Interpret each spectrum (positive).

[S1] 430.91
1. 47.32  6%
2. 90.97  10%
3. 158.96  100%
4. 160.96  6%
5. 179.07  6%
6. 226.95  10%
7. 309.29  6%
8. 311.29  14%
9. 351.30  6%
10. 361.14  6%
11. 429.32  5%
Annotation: Likely inorganic or metal-containing ion. This scan alone may not settle the call. (p = 0.69). Eluted at 46.9 min.

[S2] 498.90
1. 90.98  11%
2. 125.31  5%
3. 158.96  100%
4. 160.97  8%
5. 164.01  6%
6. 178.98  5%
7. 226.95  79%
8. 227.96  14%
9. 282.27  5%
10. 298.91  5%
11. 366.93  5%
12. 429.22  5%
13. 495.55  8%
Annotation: Likely inorganic or metal-containing ion. This scan alone may not settle the call. (p = 0.62). Eluted at 46.9 min.

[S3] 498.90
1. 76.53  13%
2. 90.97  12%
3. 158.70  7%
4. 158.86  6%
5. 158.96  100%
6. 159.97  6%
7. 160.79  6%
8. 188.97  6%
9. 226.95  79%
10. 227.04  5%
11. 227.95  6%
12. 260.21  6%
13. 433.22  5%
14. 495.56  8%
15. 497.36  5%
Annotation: Likely inorganic or metal-containing ion. This scan alone may not settle the call. (p = 0.60). Eluted at 47.2 min.

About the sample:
Organism or sample type: Homo sapiens
Acquired on: maXis
Sample: method: maXis instrument, HPLC; material: sputum; clinical group: non-CF healthy
Dataset: CF sputum HPLC CF v non-CF maxis
